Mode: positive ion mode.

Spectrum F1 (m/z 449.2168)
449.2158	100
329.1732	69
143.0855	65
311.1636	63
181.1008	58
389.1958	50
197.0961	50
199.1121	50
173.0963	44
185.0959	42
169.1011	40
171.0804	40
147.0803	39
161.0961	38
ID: Best ion formula, uncertain: C24H33O8+. Estimated probability 0.81. CE 27.5.
Peaks: m/z 449.2158 precursor; m/z 389.1958 C22H29O6+ (C2H4O2 lost); m/z 311.1636 C20H23O3+; m/z 199.1121 C14H15O+; m/z 197.0961 C14H13O+; m/z 185.0959 C13H13O+; m/z 181.1008 C14H13+; m/z 173.0963 C12H13O+; m/z 171.0804 C12H11O+; m/z 169.1011 C13H13+; m/z 161.0961 C11H13O+; m/z 147.0803 C10H11O+; m/z 143.0855 C11H11+

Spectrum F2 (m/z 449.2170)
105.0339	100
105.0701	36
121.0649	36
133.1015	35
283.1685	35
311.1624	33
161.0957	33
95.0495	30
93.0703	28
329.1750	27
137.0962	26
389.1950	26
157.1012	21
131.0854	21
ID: Neutral losses: C2H4O2 to 389.1950. Fragments with one fitting formula: 157.1012 C12H13+, 137.0962 C9H13O+, 133.1015 C10H13+, 131.0854 C10H11+, 121.0649 C8H9O+, 105.0701 C8H9+, 95.0495 C6H7O+, 93.0703 C7H9+. No formula scored well. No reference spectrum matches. CE 27.5.

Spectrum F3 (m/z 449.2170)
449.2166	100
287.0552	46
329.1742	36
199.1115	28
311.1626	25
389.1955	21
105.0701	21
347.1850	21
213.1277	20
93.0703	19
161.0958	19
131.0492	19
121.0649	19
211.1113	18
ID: Best ion formula, uncertain: C24H33O8+. Estimated probability 0.88. CE 27.5.
Peaks: m/z 449.2166 precursor; m/z 389.1955 C22H29O6+ (C2H4O2 lost); m/z 347.1850 C20H27O5+; m/z 329.1742 C20H25O4+; m/z 213.1277 C15H17O+; m/z 211.1113 C15H15O+; m/z 199.1115 C14H15O+; m/z 161.0958 C11H13O+; m/z 131.0492 C9H7O+; m/z 121.0649 C8H9O+; m/z 105.0701 C8H9+; m/z 93.0703 C7H9+
Ranked candidates for C24H32O8 [M+H]+: 0.10 CC(=O)OC1=CC2(O)OC(=O)C(C)=C2CC2C3(C)OC3CC(OC(C)=O)C2(C)C(C)CC1; 0.04 CC(=O)OC1C(C)C2(CC(c3ccoc3)OC2O)C2CCC3OC3(C)C2(C)C1OC(C)=O; 0.86 other

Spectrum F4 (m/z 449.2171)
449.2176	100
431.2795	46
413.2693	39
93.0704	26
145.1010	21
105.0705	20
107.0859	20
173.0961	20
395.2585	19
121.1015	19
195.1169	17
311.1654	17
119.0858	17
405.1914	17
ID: Best ion formula, uncertain: C24H33O8+. Estimated probability 0.87. CE 27.5.
Peaks: m/z 449.2176 precursor; m/z 405.1914 C22H29O7+ (C2H4O lost); m/z 311.1654 C20H23O3+; m/z 195.1169 C15H15+; m/z 173.0961 C12H13O+; m/z 145.1010 C11H13+; m/z 121.1015 C9H13+; m/z 119.0858 C9H11+; m/z 107.0859 C8H11+; m/z 105.0705 C8H9+; m/z 93.0704 C7H9+

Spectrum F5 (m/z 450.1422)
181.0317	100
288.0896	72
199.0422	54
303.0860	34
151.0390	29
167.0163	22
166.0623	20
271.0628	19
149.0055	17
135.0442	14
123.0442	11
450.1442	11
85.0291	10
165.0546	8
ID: Neutral losses: C6H10O5 to 288.0896. Fragments with one fitting formula: 123.0442 C7H7O2+. No formula scored well. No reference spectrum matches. CE 27.5.

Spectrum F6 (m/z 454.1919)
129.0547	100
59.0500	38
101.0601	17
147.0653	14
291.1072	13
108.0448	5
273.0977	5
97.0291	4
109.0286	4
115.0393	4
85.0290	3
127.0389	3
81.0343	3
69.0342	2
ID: Best ion formula, uncertain: C18H32NO12+. Estimated probability 0.86. CE 27.5.
Peaks: m/z 291.1072 C12H19O8+; m/z 273.0977 C12H17O7+; m/z 147.0653 C6H11O4+; m/z 129.0547 C6H9O3+; m/z 109.0286 C6H5O2+; m/z 108.0448 C6H6NO+; m/z 101.0601 C5H9O2+; m/z 97.0291 C5H5O2+; m/z 59.0500 C3H7O+

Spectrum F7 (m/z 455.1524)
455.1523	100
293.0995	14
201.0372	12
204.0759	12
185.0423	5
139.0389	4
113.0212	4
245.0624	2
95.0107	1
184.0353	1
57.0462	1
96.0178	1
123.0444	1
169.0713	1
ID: Best ion formula, uncertain: C19H28NaO11+. Estimated probability 0.82. CE 27.5.
Peaks: m/z 455.1523 precursor; m/z 293.0995 C13H18NaO6+; m/z 245.0624 C8H14NaO7+; m/z 204.0759 C10H13NaO3+•; m/z 201.0372 C6H10NaO6+; m/z 185.0423 C6H10NaO5+; m/z 169.0713 C5H13O6+; m/z 139.0389 C7H7O3+; m/z 123.0444 C7H7O2+; m/z 113.0212 C3H6NaO3+; m/z 95.0107 C3H4NaO2+
Ranked candidates for C19H28O11 [M+Na]+: 0.10 CCOC1C=C(CO)C2C(OC3OC(CO)C(O)C(O)C3O)OC=C(C(=O)OC)C12; 0.90 other

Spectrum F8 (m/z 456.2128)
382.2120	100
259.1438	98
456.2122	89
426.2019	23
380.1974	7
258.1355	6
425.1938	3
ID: Neutral losses: CH2O to 426.2019, C2H2O3 to 382.2120. Candidate ion formulas, none certain: C24H30N3O6+ (90% of fragment height). The first would be C24H29N3O6 as [M+H]+. If C24H30N3O6+: fragment formulas: 426.2019 C23H28N3O5+, 382.2120 C22H28N3O3+, 380.1974 C22H26N3O3+, 259.1438 C15H19N2O2+. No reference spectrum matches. CE 27.5.

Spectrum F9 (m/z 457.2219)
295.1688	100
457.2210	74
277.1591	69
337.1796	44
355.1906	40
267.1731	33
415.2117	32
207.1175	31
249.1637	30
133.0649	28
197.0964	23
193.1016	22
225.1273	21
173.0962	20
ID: Best ion formula, uncertain: C26H33O7+. Class: Prenol lipids. Estimated probability 0.87. CE 27.5.
Peaks: m/z 457.2210 precursor; m/z 415.2117 C24H31O6+ (C2H2O lost); m/z 355.1906 C22H27O4+; m/z 337.1796 C22H25O3+; m/z 295.1688 C20H23O2+; m/z 277.1591 C20H21O+; m/z 249.1637 C19H21+; m/z 225.1273 C16H17O+; m/z 207.1175 C16H15+; m/z 197.0964 C14H13O+; m/z 193.1016 C15H13+; m/z 173.0962 C12H13O+; m/z 133.0649 C9H9O+

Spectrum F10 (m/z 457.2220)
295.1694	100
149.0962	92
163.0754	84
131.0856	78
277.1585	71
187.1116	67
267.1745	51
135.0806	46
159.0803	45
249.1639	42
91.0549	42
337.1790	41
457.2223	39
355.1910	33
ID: Best ion formula, uncertain: C26H33O7+. Estimated probability 0.78. CE 27.5.
Peaks: m/z 457.2223 precursor; m/z 355.1910 C22H27O4+; m/z 295.1694 C20H23O2+; m/z 277.1585 C20H21O+; m/z 267.1745 C19H23O+; m/z 249.1639 C19H21+; m/z 187.1116 C13H15O+; m/z 163.0754 C10H11O2+; m/z 159.0803 C11H11O+; m/z 149.0962 C10H13O+; m/z 135.0806 C9H11O+; m/z 131.0856 C10H11+; m/z 91.0549 C7H7+

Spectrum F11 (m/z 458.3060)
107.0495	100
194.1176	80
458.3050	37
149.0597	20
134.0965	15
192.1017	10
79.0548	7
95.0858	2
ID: Candidate ion formulas, none certain: C31H40NO2+ (86% of fragment height). The first would be C31H39NO2 as [M+H]+. If C31H40NO2+: assigned ions: 194.1176 C11H16NO2+, 192.1017 C11H14NO2+, 149.0597 C9H9O2+, 134.0965 C9H12N+, 107.0495 C7H7O+, 79.0548 C6H7+. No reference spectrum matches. CE 27.5.

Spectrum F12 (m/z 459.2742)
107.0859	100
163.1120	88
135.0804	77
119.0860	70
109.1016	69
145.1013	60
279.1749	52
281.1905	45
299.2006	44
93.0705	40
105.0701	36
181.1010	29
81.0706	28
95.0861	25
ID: Best ion formula, uncertain: C27H39O6+. Estimated probability 0.86. CE 27.5.
Peaks: m/z 299.2006 C20H27O2+; m/z 281.1905 C20H25O+; m/z 279.1749 C20H23O+; m/z 181.1010 C14H13+; m/z 163.1120 C11H15O+; m/z 145.1013 C11H13+; m/z 135.0804 C9H11O+; m/z 119.0860 C9H11+; m/z 109.1016 C8H13+; m/z 107.0859 C8H11+; m/z 105.0701 C8H9+; m/z 95.0861 C7H11+; m/z 93.0705 C7H9+; m/z 81.0706 C6H9+

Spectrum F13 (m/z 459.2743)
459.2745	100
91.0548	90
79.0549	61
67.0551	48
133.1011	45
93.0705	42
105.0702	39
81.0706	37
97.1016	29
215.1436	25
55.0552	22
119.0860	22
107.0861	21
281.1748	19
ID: Best ion formula, uncertain: C27H39O6+. Estimated probability 0.80. CE 27.5.
Peaks: m/z 459.2745 precursor; m/z 281.1748 C16H25O4+; m/z 215.1436 C15H19O+; m/z 133.1011 C10H13+; m/z 119.0860 C9H11+; m/z 107.0861 C8H11+; m/z 105.0702 C8H9+; m/z 97.1016 C7H13+; m/z 93.0705 C7H9+; m/z 91.0548 C7H7+; m/z 81.0706 C6H9+; m/z 79.0549 C6H7+; m/z 67.0551 C5H7+; m/z 55.0552 C4H7+

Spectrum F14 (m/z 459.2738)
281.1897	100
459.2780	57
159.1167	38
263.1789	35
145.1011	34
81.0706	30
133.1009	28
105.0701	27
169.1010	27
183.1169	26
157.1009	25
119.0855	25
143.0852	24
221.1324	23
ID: Candidate ion formulas, none certain: C27H39O6+ (86% of fragment height). If C27H39O6+: fragments: 281.1897 C20H25O+, 263.1789 C20H23+, 221.1324 C17H17+, 183.1169 C14H15+, 169.1010 C13H13+, 159.1167 C12H15+, 157.1009 C12H13+, 145.1011 C11H13+, 143.0852 C11H11+, 133.1009 C10H13+, 119.0855 C9H11+, 105.0701 C8H9+, 81.0706 C6H9+. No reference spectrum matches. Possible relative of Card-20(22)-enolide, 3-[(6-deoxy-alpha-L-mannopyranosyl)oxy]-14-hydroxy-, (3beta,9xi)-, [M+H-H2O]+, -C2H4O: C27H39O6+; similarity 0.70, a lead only. CE 27.5.

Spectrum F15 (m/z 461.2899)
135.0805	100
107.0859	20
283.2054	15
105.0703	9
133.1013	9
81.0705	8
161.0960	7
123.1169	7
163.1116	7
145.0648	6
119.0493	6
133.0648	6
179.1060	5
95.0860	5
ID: C27H41O6+; most likely C27H40O6 as [M+H]+. No structure assigned. Estimated probability 0.82. CE 27.5.
Peaks: m/z 283.2054 C20H27O+; m/z 179.1060 C11H15O2+; m/z 163.1116 C11H15O+; m/z 161.0960 C11H13O+; m/z 145.0648 C10H9O+; m/z 135.0805 C9H11O+; m/z 133.1013 C10H13+; m/z 133.0648 C9H9O+; m/z 123.1169 C9H15+; m/z 119.0493 C8H7O+; m/z 107.0859 C8H11+; m/z 105.0703 C8H9+; m/z 95.0860 C7H11+; m/z 81.0705 C6H9+

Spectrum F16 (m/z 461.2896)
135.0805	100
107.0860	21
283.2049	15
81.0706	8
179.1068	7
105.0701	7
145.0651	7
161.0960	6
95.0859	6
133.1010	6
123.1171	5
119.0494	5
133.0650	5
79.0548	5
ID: C27H41O6+; most likely C27H40O6 as [M+H]+. No structure assigned. Estimated probability 0.83. CE 27.5.
Peaks: m/z 283.2049 C20H27O+; m/z 179.1068 C11H15O2+; m/z 161.0960 C11H13O+; m/z 145.0651 C10H9O+; m/z 135.0805 C9H11O+; m/z 133.1010 C10H13+; m/z 133.0650 C9H9O+; m/z 123.1171 C9H15+; m/z 119.0494 C8H7O+; m/z 107.0860 C8H11+; m/z 105.0701 C8H9+; m/z 95.0859 C7H11+; m/z 81.0706 C6H9+; m/z 79.0548 C6H7+

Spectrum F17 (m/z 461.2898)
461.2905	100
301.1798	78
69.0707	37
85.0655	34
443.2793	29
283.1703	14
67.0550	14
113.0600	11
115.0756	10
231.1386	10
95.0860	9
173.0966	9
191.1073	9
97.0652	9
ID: C27H41O6+; most likely C27H40O6 as [M+H]+. No structure assigned. Class: Steroids and steroid derivatives. Estimated probability 0.81. CE 27.5.
Peaks: m/z 461.2905 precursor; m/z 443.2793 C27H39O5+ (H2O lost); m/z 301.1798 C19H25O3+; m/z 283.1703 C19H23O2+; m/z 231.1386 C15H19O2+; m/z 191.1073 C12H15O2+; m/z 173.0966 C12H13O+; m/z 115.0756 C6H11O2+; m/z 113.0600 C6H9O2+; m/z 97.0652 C6H9O+; m/z 95.0860 C7H11+; m/z 85.0655 C5H9O+; m/z 69.0707 C5H9+; m/z 67.0550 C5H7+

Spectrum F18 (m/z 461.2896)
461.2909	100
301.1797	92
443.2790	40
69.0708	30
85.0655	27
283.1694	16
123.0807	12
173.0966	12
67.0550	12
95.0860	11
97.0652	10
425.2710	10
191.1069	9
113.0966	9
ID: C27H41O6+; most likely C27H40O6 as [M+H]+. No structure assigned. Class: Steroids and steroid derivatives. Estimated probability 0.81. CE 27.5.
Peaks: m/z 461.2909 precursor; m/z 443.2790 C27H39O5+ (H2O lost); m/z 301.1797 C19H25O3+; m/z 283.1694 C19H23O2+; m/z 191.1069 C12H15O2+; m/z 173.0966 C12H13O+; m/z 123.0807 C8H11O+; m/z 113.0966 C7H13O+; m/z 97.0652 C6H9O+; m/z 95.0860 C7H11+; m/z 85.0655 C5H9O+; m/z 69.0708 C5H9+; m/z 67.0550 C5H7+

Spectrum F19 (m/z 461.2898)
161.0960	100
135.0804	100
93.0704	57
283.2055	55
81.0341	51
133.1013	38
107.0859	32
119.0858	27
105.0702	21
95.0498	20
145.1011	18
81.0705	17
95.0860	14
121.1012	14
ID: C27H41O6+; most likely C27H40O6 as [M+H]+. No structure assigned. Estimated probability 0.81. CE 27.5.
Peaks: m/z 283.2055 C20H27O+; m/z 161.0960 C11H13O+; m/z 145.1011 C11H13+; m/z 135.0804 C9H11O+; m/z 133.1013 C10H13+; m/z 121.1012 C9H13+; m/z 119.0858 C9H11+; m/z 107.0859 C8H11+; m/z 105.0702 C8H9+; m/z 95.0860 C7H11+; m/z 95.0498 C6H7O+; m/z 93.0704 C7H9+; m/z 81.0705 C6H9+; m/z 81.0341 C5H5O+

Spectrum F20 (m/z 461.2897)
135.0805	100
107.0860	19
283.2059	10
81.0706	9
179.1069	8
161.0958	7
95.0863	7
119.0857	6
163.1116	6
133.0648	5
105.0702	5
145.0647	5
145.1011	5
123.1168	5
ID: C27H41O6+; most likely C27H40O6 as [M+H]+. No structure assigned. Estimated probability 0.83. CE 27.5.
Peaks: m/z 283.2059 C20H27O+; m/z 179.1069 C11H15O2+; m/z 163.1116 C11H15O+; m/z 161.0958 C11H13O+; m/z 145.1011 C11H13+; m/z 145.0647 C10H9O+; m/z 135.0805 C9H11O+; m/z 133.0648 C9H9O+; m/z 123.1168 C9H15+; m/z 119.0857 C9H11+; m/z 107.0860 C8H11+; m/z 105.0702 C8H9+; m/z 95.0863 C7H11+; m/z 81.0706 C6H9+

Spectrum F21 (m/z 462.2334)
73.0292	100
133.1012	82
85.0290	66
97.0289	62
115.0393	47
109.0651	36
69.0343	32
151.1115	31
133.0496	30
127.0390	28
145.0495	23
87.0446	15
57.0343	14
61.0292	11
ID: Fragments with one fitting formula: 151.1115 C10H15O+, 145.0495 C6H9O4+, 133.1012 C10H13+, 133.0496 C5H9O4+, 127.0390 C6H7O3+, 115.0393 C5H7O3+, 109.0651 C7H9O+, 97.0289 C5H5O2+. No formula scored well. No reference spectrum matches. CE 27.5.

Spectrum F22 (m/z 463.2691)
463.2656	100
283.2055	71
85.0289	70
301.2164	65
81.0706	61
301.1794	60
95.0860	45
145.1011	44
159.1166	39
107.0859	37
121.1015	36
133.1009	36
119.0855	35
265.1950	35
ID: Neutral losses: C6H10O5 to 301.2164, C6H12O6 to 283.2055. Candidate ion formulas, none certain: C26H39O7+ (90% of fragment height). The first would be C26H38O7 as [M+H]+. If C26H39O7+: peaks explained: 301.2164 C20H29O2+, 301.1794 C19H25O3+, 283.2055 C20H27O+, 265.1950 C20H25+, 159.1166 C12H15+, 145.1011 C11H13+, 133.1009 C10H13+, 121.1015 C9H13+, 119.0855 C9H11+, 107.0859 C8H11+, 95.0860 C7H11+, 85.0289 C4H5O2+, 81.0706 C6H9+. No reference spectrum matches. CE 27.5.

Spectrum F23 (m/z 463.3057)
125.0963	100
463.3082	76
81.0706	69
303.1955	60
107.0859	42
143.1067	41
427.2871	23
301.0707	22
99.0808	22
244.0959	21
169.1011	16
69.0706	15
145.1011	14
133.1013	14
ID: Tentatively Ecdysterone, CC(C)(O)CCC(O)C(C)(O)C1CCC2(O)C3=CC(=O)C4CC(O)C(O)CC4(C)C3CCC12C or a related isomer (C27H44O7, [M+H-H2O]+). Class: Steroids and steroid derivatives. Estimated probability 0.58. CE 27.5.
Peaks: m/z 463.3082 precursor; m/z 303.1955 C19H27O3+; m/z 169.1011 C13H13+; m/z 145.1011 C11H13+; m/z 143.1067 C8H15O2+; m/z 133.1013 C10H13+; m/z 125.0963 C8H13O+; m/z 107.0859 C8H11+; m/z 99.0808 C6H11O+; m/z 81.0706 C6H9+; m/z 69.0706 C5H9+
Ranked candidates: 0.07 shidasterone, CC1(C)CCC(C(C)(O)C2CCC3(O)C4=CC(=O)C5CC(O)C(O)CC5(C)C4CCC23C)O1 as [M+H]+; 0.05 Ecdysterone, CC(C)(O)CCC(O)C(C)(O)C1CCC2(O)C3=CC(=O)C4CC(O)C(O)CC4(C)C3CCC12C as [M+H-H2O]+; 0.03 CC(C)=CCC(O)C(C)(O)C1CCC2(O)C3=CC(=O)C4CC(O)C(O)CC4(C)C3CCC12C as [M+H]+; 0.85 other

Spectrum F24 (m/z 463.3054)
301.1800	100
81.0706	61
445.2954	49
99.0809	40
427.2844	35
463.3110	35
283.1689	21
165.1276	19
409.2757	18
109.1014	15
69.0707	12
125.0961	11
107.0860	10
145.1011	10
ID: Tentatively Ecdysterone, CC(C)(O)CCC(O)C(C)(O)C1CCC2(O)C3=CC(=O)C4CC(O)C(O)CC4(C)C3CCC12C or a related isomer (C27H44O7, [M+H-H2O]+). Class: Steroids and steroid derivatives. Estimated probability 0.64. CE 27.5.
Peaks: m/z 463.3110 precursor; m/z 445.2954 C27H41O5+ (H2O lost); m/z 427.2844 C27H39O4+ (2 H2O lost); m/z 301.1800 C19H25O3+; m/z 165.1276 C11H17O+; m/z 145.1011 C11H13+; m/z 125.0961 C8H13O+; m/z 109.1014 C8H13+; m/z 107.0860 C8H11+; m/z 99.0809 C6H11O+; m/z 81.0706 C6H9+; m/z 69.0707 C5H9+
Ranked candidates: 0.42 Ecdysterone, CC(C)(O)CCC(O)C(C)(O)C1CCC2(O)C3=CC(=O)C4CC(O)C(O)CC4(C)C3CCC12C as [M+H-H2O]+; 0.23 Podecdysone B, CC(C)(O)CCC(O)C(C)(O)C1CC=C2C3=C(CCC21C)C1(C)CC(O)C(O)CC1C(=O)C3 as [M+H]+; 0.07 25S-Inokosterone, CC(CO)CCC(O)C(C)(O)C1CCC2(O)C3=CC(=O)C4CC(O)C(O)CC4(C)C3CCC12C as [M+H-H2O]+; 0.05 CC(C)=CCC(O)C(C)(O)C1CCC2(O)C3=CC(=O)C4CC(O)C(O)CC4(C)C3CCC12C as [M+H]+; 0.04 shidasterone, CC1(C)CCC(C(C)(O)C2CCC3(O)C4=CC(=O)C5CC(O)C(O)CC5(C)C4CCC23C)O1 as [M+H]+; 0.19 other

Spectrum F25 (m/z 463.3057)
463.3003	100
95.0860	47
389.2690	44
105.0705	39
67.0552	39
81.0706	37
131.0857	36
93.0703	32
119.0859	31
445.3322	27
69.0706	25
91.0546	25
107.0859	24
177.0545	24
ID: Fragments with one fitting formula: 131.0857 C10H11+, 119.0859 C9H11+, 107.0859 C8H11+, 95.0860 C7H11+, 93.0703 C7H9+, 91.0546 C7H7+. Commonly read as 91.0546 (benzyl or tropylium), though other structures fit. No formula scored well. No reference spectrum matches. CE 27.5.

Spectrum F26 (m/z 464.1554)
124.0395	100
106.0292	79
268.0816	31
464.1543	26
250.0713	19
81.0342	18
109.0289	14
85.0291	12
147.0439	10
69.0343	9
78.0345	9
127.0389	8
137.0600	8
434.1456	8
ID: Best ion formula, uncertain: C22H26NO10+. Estimated probability 0.81. CE 27.5.
Peaks: m/z 464.1543 precursor; m/z 434.1456 C21H24NO9+ (CH2O lost); m/z 268.0816 C12H14NO6+; m/z 250.0713 C12H12NO5+; m/z 147.0439 C9H7O2+; m/z 137.0600 C8H9O2+; m/z 127.0389 C6H7O3+; m/z 124.0395 C6H6NO2+; m/z 109.0289 C6H5O2+; m/z 106.0292 C6H4NO+; m/z 85.0291 C4H5O2+; m/z 81.0342 C5H5O+; m/z 78.0345 C5H4N+; m/z 69.0343 C4H5O+

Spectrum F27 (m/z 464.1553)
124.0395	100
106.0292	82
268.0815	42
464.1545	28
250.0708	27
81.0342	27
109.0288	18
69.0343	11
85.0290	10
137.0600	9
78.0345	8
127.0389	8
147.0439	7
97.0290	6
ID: Best ion formula, uncertain: C22H26NO10+. Estimated probability 0.81. CE 27.5.
Peaks: m/z 464.1545 precursor; m/z 268.0815 C12H14NO6+; m/z 250.0708 C12H12NO5+; m/z 147.0439 C9H7O2+; m/z 137.0600 C8H9O2+; m/z 127.0389 C6H7O3+; m/z 124.0395 C6H6NO2+; m/z 109.0288 C6H5O2+; m/z 106.0292 C6H4NO+; m/z 97.0290 C5H5O2+; m/z 85.0290 C4H5O2+; m/z 81.0342 C5H5O+; m/z 78.0345 C5H4N+; m/z 69.0343 C4H5O+

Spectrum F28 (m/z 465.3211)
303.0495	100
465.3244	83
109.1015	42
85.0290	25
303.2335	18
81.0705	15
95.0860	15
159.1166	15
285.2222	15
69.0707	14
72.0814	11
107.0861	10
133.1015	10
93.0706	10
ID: Fragments with one fitting formula: 159.1166 C12H15+, 133.1015 C10H13+, 109.1015 C8H13+, 95.0860 C7H11+. No formula scored well. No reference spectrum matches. CE 27.5.

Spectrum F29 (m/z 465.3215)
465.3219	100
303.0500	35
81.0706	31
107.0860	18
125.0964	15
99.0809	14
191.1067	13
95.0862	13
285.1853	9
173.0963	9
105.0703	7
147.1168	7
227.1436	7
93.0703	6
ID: Ion formula C27H45O6+; adduct and structure open. Class: Steroids and steroid derivatives. Estimated probability 0.95. CE 27.5.
Peaks: m/z 465.3219 precursor; m/z 227.1436 C16H19O+; m/z 191.1067 C12H15O2+; m/z 173.0963 C12H13O+; m/z 147.1168 C11H15+; m/z 125.0964 C8H13O+; m/z 107.0860 C8H11+; m/z 105.0703 C8H9+; m/z 99.0809 C6H11O+; m/z 95.0862 C7H11+; m/z 93.0703 C7H9+; m/z 81.0706 C6H9+

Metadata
Source given for the study: Taxus wallichiana var. chinensis
MS platform: Q Exactive
Project: Reference metabolome of Taxus wallichiana var. chinensis, several tissues, redundant spectra removed
